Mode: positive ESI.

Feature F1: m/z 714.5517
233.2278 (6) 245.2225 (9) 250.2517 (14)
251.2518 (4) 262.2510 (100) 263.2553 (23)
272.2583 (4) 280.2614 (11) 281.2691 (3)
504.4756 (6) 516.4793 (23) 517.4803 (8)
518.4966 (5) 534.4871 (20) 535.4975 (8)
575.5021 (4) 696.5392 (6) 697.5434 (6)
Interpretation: A weak lead: HexCer 34:2;O3, C40H75NO9, [M+H]+. Retention time: 569 s.
Assigned peaks: 696.5392 = C40H74NO8+ | 575.5021 = C37H67O4+ | 534.4871 = C34H64NO3+ | 504.4756 = C33H62NO2+ | 280.2614 = C18H34NO+ | 272.2583 = C16H34NO2+ | 262.2510 = C18H32N+ | 250.2517 = C17H32N+ | 245.2225 = C18H29+

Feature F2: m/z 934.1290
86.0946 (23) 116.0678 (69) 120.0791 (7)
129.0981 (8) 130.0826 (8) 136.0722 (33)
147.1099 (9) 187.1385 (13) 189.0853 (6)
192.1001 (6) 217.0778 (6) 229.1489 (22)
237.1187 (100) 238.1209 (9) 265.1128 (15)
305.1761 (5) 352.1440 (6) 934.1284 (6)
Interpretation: Small ions: 147.1099 C6H15N2O2+, 86.0946 C5H12N+. Often a marker: 86.0946 (leucine or isoleucine immonium); isomers are possible. Retention time: 298 s.

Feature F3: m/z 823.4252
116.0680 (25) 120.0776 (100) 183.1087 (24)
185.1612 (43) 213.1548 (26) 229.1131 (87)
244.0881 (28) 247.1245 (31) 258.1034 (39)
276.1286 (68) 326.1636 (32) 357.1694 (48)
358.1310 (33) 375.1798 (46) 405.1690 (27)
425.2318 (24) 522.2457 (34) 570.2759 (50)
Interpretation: Small ions: 116.0680 C5H10NO2+. Retention time: 288 s.

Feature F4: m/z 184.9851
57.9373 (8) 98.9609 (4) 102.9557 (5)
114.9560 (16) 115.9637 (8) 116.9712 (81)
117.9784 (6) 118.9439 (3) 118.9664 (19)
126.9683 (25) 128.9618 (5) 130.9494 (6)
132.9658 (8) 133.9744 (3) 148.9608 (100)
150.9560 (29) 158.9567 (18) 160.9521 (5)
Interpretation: Likely inorganic or metal-containing ion. Retention time: 734 s.

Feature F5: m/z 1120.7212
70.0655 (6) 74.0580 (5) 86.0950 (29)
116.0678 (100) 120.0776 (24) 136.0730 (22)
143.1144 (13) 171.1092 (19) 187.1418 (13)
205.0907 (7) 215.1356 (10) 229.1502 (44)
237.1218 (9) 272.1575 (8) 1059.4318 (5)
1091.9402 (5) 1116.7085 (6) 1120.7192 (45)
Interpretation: Small ions: 86.0950 C5H12N+, 74.0580 C3H8NO+, 70.0655 C4H8N+. Often a marker: 86.0950 (leucine or isoleucine immonium); isomers are possible. Retention time: 302 s.

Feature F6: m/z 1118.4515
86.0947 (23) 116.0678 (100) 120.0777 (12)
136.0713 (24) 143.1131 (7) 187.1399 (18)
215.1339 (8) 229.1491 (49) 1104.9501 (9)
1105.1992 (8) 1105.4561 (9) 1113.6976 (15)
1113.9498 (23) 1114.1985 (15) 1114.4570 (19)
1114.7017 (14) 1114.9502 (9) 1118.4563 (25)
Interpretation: Small ions: 86.0947 C5H12N+. Often a marker: 86.0947 (leucine or isoleucine immonium); isomers are possible. Retention time: 286 s.

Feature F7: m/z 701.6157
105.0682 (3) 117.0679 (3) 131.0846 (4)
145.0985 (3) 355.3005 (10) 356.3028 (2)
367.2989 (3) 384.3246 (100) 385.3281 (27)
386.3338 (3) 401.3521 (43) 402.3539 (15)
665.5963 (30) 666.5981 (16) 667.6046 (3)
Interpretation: Tentative composition C44H81N2O4+. Retention time: 544 s.
Chance of each structure for C44H80N2O4 [M+H]+: CCCCCCC(O)CCCCCCCCCCC(=O)NCc1cccc(CNC(=O)CCCCCCCCCCC(O)CCCCCC)c1 (0.28) | CCCCCCC(O)CCCCCCCCCCC(=O)NCc1ccc(CNC(=O)CCCCCCCCCCC(O)CCCCCC)cc1 (0.17) | CCCCCCCC(O)CCCCCCCCCC(=O)NCc1cccc(CNC(=O)CCCCCCCCCC(O)CCCCCCC)c1 (0.03) | something else (0.52)
Assigned peaks: 665.5963 = C44H77N2O2+ | 401.3521 = C26H45N2O+ | 384.3246 = C26H42NO+ | 355.3005 = C25H39O+ | 131.0846 = C10H11+

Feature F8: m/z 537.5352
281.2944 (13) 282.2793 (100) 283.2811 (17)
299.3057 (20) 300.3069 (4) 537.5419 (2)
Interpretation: Tentatively N-[2-(hexadecanoylamino)ethyl]hexadecanamide, CCCCCCCCCCCCCCCC(=O)NCCNC(=O)CCCCCCCCCCCCCCC or a related isomer (C34H68N2O2, [M+H]+). Retention time: 689 s.
Chance of each structure for C34H68N2O2 [M+H]+: N-[2-(hexadecanoylamino)ethyl]hexadecanamide, CCCCCCCCCCCCCCCC(=O)NCCNC(=O)CCCCCCCCCCCCCCC (0.68) | something else (0.32)
Assigned peaks: 299.3057 = C18H39N2O+ | 282.2793 = C18H36NO+ | 281.2944 = C18H37N2+

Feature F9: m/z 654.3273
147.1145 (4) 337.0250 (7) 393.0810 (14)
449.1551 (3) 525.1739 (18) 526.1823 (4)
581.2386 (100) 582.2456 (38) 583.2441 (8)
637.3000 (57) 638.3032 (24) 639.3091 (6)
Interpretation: Tentative composition C33H54NO8P2+. The call may need more than this one scan. Retention time: 498 s.
Chance of each structure for C33H50O8P2 [M+NH4]+: CC(C)(C)c1ccc(OP2(=O)OCC3(CO2)COP(=O)(Oc2ccc(C(C)(C)C)cc2C(C)(C)C)OC3)c(C(C)(C)C)c1 (0.30) | something else (0.70)
Assigned peaks: 637.3000 = C33H51O8P2+ | 581.2386 = C29H43O8P2+ | 525.1739 = C25H35O8P2+ | 393.0810 = C15H23O8P2+ | 147.1145 = C11H15+

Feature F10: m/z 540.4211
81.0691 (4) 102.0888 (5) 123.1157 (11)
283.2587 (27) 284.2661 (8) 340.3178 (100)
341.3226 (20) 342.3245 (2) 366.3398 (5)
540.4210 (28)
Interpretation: Likely formula C31H57NO6 ([M+H]+, ion C31H58NO6+). Retention time: 445 s.
Chance of each structure for C31H57NO6 [M+H]+: CCCCCCCCCCCCCCCC(=O)OCCN1C(C)(C)CC(OC(=O)CCC(=O)O)CC1(C)C (in silico) (0.23) | something else (0.77)
Assigned peaks: 540.4210 = C31H58NO6+ (precursor) | 340.3178 = C21H42NO2+ | 283.2587 = C18H35O2+ | 123.1157 = C9H15+ | 102.0888 = C5H12NO+

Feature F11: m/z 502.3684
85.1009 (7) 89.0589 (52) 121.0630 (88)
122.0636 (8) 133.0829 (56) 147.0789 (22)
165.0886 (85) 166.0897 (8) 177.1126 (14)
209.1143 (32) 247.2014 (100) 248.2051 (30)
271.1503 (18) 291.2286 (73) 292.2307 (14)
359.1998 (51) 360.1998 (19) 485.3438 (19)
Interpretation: Tentatively CCCCCCCCCc1ccc(OCCOCCOCCOCCOCCOCCO)cc1 or a related isomer (C27H48O7, [M+NH4]+). Retention time: 430 s.
Chance of each structure for C27H48O7 [M+NH4]+: CCCCCCCCCc1ccc(OCCOCCOCCOCCOCCOCCO)cc1 (0.37) | CCCCCCC(C)(C)c1ccc(OCCOCCOCCOCCOCCOCCO)cc1 (0.29) | CCC(C)CCC(CC)c1ccc(OCCOCCOCCOCCOCCOCCO)cc1 (0.04) | something else (0.30)
Assigned peaks: 485.3438 = C27H49O7+ | 360.1998 = C17H30NO7+ | 359.1998 = C18H31O7+ | 271.1503 = C14H23O5+ | 247.2014 = C17H27O+ | 209.1143 = C12H17O3+ | 165.0886 = C10H13O2+ | 147.0789 = C10H11O+ | 121.0630 = C8H9O+ | 85.1009 = C6H13+

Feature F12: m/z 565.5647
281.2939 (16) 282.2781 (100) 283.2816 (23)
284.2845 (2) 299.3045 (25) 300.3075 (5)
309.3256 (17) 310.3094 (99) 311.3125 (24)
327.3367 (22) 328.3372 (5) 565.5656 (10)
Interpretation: [M+H]+ of C36H72N2O2; probably N-[2-(hexadecanoylamino)ethyl]octadecanamide, CCCCCCCCCCCCCCCCCC(=O)NCCNC(=O)CCCCCCCCCCCCCCC or a near isomer. Retention time: 593 s.
Chance of each structure for C36H72N2O2 [M+H]+: N-[2-(hexadecanoylamino)ethyl]octadecanamide, CCCCCCCCCCCCCCCCCC(=O)NCCNC(=O)CCCCCCCCCCCCCCC (0.73) | something else (0.27)
Assigned peaks: 565.5656 = C36H73N2O2+ (precursor) | 327.3367 = C20H43N2O+ | 310.3094 = C20H40NO+ | 309.3256 = C20H41N2+ | 299.3045 = C18H39N2O+ | 282.2781 = C18H36NO+ | 281.2939 = C18H37N2+

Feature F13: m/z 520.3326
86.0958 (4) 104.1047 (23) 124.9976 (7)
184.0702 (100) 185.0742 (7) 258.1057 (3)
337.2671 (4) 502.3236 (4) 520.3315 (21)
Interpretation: A weak lead: LPC 18:2, C26H50NO7P, [M+H]+. Retention time: 379 s.
Assigned peaks: 520.3315 = C26H51NO7P+ (precursor) | 184.0702 = C5H15NO4P+ | 124.9976 = C2H6O4P+ | 104.1047 = C5H14NO+

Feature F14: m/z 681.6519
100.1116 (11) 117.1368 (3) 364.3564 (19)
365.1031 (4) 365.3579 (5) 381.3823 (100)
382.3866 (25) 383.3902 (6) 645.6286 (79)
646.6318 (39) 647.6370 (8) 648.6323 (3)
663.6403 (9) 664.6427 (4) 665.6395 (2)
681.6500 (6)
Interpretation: Tentatively CCCCCCC(O)CCCCCCCCCCC(=O)NCCCCCCNC(=O)CCCCCCCCCCC(O)CCCCCC or a related isomer (C42H84N2O4, [M+H]+). Retention time: 548 s.
Chance of each structure for C42H84N2O4 [M+H]+: CCCCCCC(O)CCCCCCCCCCC(=O)NCCCCCCNC(=O)CCCCCCCCCCC(O)CCCCCC (0.51) | CCCCCCCCC(O)CCCCCCCCC(=O)NCCCCCCNC(=O)CCCCCCCCC(O)CCCCCCCC (0.04) | something else (0.45)
Assigned peaks: 681.6500 = C42H85N2O4+ (precursor) | 663.6403 = C42H83N2O3+ | 645.6286 = C42H81N2O2+ | 381.3823 = C24H49N2O+ | 364.3564 = C24H46NO+ | 100.1116 = C6H14N+

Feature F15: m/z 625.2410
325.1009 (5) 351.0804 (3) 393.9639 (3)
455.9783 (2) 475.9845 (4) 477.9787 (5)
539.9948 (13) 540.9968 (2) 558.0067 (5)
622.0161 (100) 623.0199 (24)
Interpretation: Tentative composition C30H41O14+. This scan alone may not settle the call. Much of the strong signal is not assigned to this ion. Retention time: 290 s.

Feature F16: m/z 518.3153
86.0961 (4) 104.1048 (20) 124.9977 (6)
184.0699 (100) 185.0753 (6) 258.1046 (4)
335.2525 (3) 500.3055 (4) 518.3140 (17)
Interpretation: Likely formula C26H48NO7P ([M+H]+, ion C26H49NO7P+). Retention time: 361 s.
Assigned peaks: 518.3140 = C26H49NO7P+ (precursor) | 500.3055 = C26H47NO6P+ | 184.0699 = C5H15NO4P+ | 124.9977 = C2H6O4P+ | 104.1048 = C5H14NO+ | 86.0961 = C5H12N+

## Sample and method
Species: Solanum tuberosum
Instrument: maXis
Preparation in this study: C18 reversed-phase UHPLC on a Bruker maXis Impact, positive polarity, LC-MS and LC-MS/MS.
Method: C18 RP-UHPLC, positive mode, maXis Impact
Title: Food potato 2018
